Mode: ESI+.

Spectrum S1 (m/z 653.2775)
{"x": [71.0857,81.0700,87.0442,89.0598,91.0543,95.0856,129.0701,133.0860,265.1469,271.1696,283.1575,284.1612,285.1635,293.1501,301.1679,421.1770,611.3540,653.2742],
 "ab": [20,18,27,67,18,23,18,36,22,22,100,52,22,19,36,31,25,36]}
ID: Low-mass fragments fit 129.0701 C10H9+, 95.0856 C7H11+, 91.0543 C7H7+, 89.0598 C4H9O2+, 87.0442 C4H7O2+, 81.0700 C6H9+, 71.0857 C5H11+. Often a marker: 91.0543 (benzyl or tropylium), 89.0598 (polyethylene glycol unit); isomers are possible. RT 5.6 min.

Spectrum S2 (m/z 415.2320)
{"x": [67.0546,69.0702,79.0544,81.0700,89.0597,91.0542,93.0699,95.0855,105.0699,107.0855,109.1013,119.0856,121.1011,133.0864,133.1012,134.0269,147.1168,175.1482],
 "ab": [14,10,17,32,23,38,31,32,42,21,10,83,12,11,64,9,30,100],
 "annotation": ["C5H7+","C5H9+","C6H7+","C6H9+","C4H9O2+","C7H7+","C7H9+","C7H11+","C8H9+","C8H11+","C8H13+","C9H11+","C9H13+","","","","C11H15+","C13H19+"]}
ID: Ion C21H35O8+, likely [M+H]+ of C21H34O8; structure open. RT 5.6 min.
Structure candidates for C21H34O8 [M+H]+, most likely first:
- CC(=O)OC(C)C=CC1=C(C)CC(OC2OC(CO)C(O)C(O)C2O)CC1(C)C (in silico) (11%)
- something else (89%)

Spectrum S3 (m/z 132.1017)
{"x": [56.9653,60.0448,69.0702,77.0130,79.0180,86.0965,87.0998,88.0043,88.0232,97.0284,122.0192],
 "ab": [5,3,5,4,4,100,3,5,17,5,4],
 "annotation": ["","","C5H9+","","","C5H12N+","","","","",""]}
ID: [M+H]+ of C6H13NO2; a weak lead is Leucine, CC(C)CC(N)C(=O)O or something close to it. Likely class: Carboxylic acids and derivatives. RT 5.6 min.
Structure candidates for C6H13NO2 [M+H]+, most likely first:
- Leucine, CC(C)CC(N)C(=O)O (50%)
- Isoleucine, CCC(C)C(N)C(=O)O (8%)
- Norleucine, CCCCC(N)C(=O)O (3%)
- something else (39%)

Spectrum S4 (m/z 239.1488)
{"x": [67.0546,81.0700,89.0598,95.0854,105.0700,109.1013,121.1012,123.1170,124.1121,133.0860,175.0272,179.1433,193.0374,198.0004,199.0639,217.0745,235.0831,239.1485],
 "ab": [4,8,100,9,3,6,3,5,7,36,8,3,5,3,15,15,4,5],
 "annotation": ["","C6H9+","C4H9O2+","C7H11+","","C8H13+","","C9H15+","","","","","","","","","","C10H23O6+ precursor"]}
ID: [M+H]+ of C10H22O6; a weak lead is pentaethylene glycol, OCCOCCOCCOCCOCCO or something close to it. RT 5.6 min.
Structure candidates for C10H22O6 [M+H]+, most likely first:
- pentaethylene glycol, OCCOCCOCCOCCOCCO (43%)
- something else (57%)

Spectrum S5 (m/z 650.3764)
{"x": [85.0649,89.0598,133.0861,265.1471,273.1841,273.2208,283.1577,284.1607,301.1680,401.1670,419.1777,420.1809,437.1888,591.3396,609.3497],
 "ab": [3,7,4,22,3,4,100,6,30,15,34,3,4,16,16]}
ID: Low-mass fragments fit 89.0598 C4H9O2+. Candidate ion formulas, none certain: C31H56NO13+ (score 0.13, explains 92%). RT 5.6 min.

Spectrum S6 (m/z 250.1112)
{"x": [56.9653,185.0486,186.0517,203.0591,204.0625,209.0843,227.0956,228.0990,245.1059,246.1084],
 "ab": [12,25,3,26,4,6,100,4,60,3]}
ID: Reads as calcium adduct ion (CaC12H20NO2+). RT 5.6 min.

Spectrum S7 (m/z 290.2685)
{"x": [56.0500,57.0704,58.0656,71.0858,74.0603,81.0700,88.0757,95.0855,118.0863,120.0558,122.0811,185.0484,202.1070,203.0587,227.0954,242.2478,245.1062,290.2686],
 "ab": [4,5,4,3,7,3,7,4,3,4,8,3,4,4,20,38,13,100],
 "annotation": ["C3H6N+","C4H9+","C3H8N+","C5H11+","C3H8NO+","C6H9+","C4H10NO+","C7H11+","C5H12NO2+","","C4H12NO3+","","","","","C15H32NO+","","C16H36NO3+ precursor"]}
ID: [M+H]+ of C16H35NO3; a weak lead is N,N-bis(2-hydroxyethyl)dodecan-1-amine oxide, CCCCCCCCCCCC[N+]([O-])(CCO)CCO or something close to it. Likely class: Organonitrogen compounds. This scan alone may not settle the call. RT 5.7 min.
Structure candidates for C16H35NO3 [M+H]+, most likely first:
- N,N-bis(2-hydroxyethyl)dodecan-1-amine oxide, CCCCCCCCCCCC[N+]([O-])(CCO)CCO (57%)
- something else (43%)

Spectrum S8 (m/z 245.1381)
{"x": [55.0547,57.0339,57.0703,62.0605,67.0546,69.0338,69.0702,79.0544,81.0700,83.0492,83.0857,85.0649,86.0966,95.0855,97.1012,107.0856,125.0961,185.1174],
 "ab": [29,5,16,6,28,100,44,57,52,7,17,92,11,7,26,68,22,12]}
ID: Neutral losses: C2H4O2 to 185.1174, C6H10O5 to 83.0857. Low-mass fragments fit 125.0961 C8H13O+, 107.0856 C8H11+, 97.1012 C7H13+, 95.0855 C7H11+, 86.0966 C5H12N+, 85.0649 C5H9O+, 83.0857 C6H11+, 83.0492 C5H7O+, 81.0700 C6H9+, 79.0544 C6H7+, 69.0702 C5H9+, 69.0338 C4H5O+, 67.0546 C5H7+, 62.0605 C2H8NO+, 57.0703 C4H9+, 57.0339 C3H5O+, 55.0547 C4H7+. RT 5.7 min.

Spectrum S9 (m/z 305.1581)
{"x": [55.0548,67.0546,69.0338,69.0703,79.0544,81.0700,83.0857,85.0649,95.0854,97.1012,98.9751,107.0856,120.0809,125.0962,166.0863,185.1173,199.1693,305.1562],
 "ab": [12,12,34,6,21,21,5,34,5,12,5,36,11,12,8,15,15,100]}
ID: Low-mass fragments fit 125.0962 C8H13O+, 120.0809 C8H10N+, 107.0856 C8H11+, 97.1012 C7H13+, 95.0854 C7H11+, 85.0649 C5H9O+, 83.0857 C6H11+, 81.0700 C6H9+, 79.0544 C6H7+, 69.0703 C5H9+, 69.0338 C4H5O+, 67.0546 C5H7+, 55.0548 C4H7+. Often a marker: 120.0809 (phenylalanine immonium); isomers are possible. Candidate ion formulas, none certain: C14H25O7+ (score 0.36, explains 85%). RT 5.7 min.

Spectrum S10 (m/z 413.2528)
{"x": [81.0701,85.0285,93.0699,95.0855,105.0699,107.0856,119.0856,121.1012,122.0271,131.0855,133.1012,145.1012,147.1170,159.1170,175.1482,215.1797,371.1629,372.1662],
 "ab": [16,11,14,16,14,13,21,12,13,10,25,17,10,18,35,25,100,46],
 "annotation": ["C6H9+","C4H5O2+","C7H9+","C7H11+","C8H9+","C8H11+","C9H11+","C9H13+","","C10H11+","","C11H13+","C11H15+","C12H15+","C13H19+","C16H23+","",""]}
ID: Ion C22H37O7+, likely [M+H]+ of C22H36O7; structure open. This scan alone may not settle the call. RT 5.7 min.

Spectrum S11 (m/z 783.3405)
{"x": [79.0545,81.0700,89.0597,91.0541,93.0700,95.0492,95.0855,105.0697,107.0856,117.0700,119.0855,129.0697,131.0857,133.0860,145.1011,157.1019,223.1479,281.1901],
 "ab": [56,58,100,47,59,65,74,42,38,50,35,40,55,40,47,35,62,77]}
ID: Low-mass fragments fit 157.1019 C12H13+, 145.1011 C11H13+, 131.0857 C10H11+, 129.0697 C10H9+, 119.0855 C9H11+, 117.0700 C9H9+, 107.0856 C8H11+, 105.0697 C8H9+, 95.0855 C7H11+, 95.0492 C6H7O+, 93.0700 C7H9+, 91.0541 C7H7+, 89.0597 C4H9O2+, 81.0700 C6H9+, 79.0545 C6H7+. Often a marker: 91.0541 (benzyl or tropylium), 89.0597 (polyethylene glycol unit); isomers are possible. RT 5.7 min.

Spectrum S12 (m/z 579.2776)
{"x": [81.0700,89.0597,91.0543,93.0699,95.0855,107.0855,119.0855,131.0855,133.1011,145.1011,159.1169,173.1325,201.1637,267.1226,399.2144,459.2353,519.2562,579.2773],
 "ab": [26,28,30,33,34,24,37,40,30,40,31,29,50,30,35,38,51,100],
 "annotation": ["C6H9+","C4H9O2+","C7H7+","C7H9+","C7H11+","C8H11+","C9H11+","C10H11+","","C11H13+","C12H15+","C13H17+","C15H21+","C14H19O5+","C22H32NaO5+","C24H36NaO7+","C26H40NaO9+","C28H44NaO11+ precursor"]}
ID: Ion formula probably C28H44NaO11+. RT 5.7 min.

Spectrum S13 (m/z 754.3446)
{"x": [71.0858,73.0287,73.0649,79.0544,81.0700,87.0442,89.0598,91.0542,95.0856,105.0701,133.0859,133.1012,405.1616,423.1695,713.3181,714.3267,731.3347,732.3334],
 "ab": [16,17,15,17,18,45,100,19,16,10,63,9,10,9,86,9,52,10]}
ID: Low-mass fragments fit 105.0701 C8H9+, 95.0856 C7H11+, 91.0542 C7H7+, 89.0598 C4H9O2+, 87.0442 C4H7O2+, 81.0700 C6H9+, 79.0544 C6H7+, 73.0649 C4H9O+, 73.0287 C3H5O2+, 71.0858 C5H11+. Often a marker: 91.0542 (benzyl or tropylium), 89.0598 (polyethylene glycol unit); isomers are possible. Candidate ion formulas, none certain: C40H52NO13+ (score 0.10, explains 89%). RT 5.7 min.

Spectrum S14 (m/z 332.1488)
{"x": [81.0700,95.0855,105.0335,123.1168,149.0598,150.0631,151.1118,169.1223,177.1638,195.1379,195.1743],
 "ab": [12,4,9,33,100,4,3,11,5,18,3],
 "annotation": ["C6H9+","","C7H5O+ benzoyl","C9H15+","C9H9O2+","","","C10H17O2+","","C12H19O2+",""]}
ID: [M+NH4]+ of C18H18O5, probably Diethylene glycol dibenzoate, O=C(OCCOCCOC(=O)c1ccccc1)c1ccccc1. RT 5.7 min.
Structure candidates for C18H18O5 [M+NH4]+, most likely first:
- Diethylene glycol dibenzoate, O=C(OCCOCCOC(=O)c1ccccc1)c1ccccc1 (88%)
- something else (12%)

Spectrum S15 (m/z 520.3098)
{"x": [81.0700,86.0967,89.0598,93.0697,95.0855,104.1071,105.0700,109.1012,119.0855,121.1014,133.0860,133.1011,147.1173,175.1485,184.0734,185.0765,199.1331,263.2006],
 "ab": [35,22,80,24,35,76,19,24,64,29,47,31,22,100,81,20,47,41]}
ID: Low-mass fragments fit 147.1173 C11H15+, 121.1014 C9H13+, 119.0855 C9H11+, 109.1012 C8H13+, 105.0700 C8H9+, 104.1071 C5H14NO+, 95.0855 C7H11+, 93.0697 C7H9+, 89.0598 C4H9O2+, 86.0967 C5H12N+, 81.0700 C6H9+. Often a marker: 104.1071 (choline), 89.0598 (polyethylene glycol unit); isomers are possible. RT 5.7 min.

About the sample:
Sample origin: Homo sapiens
MS platform: Q Exactive
Study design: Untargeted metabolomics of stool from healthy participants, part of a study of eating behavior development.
Clinical group: healthy
Extract: ethanol-water (9:1)
Material: stool
Method: C18 RP-UHPLC, Q Exactive, positive mode
Dataset: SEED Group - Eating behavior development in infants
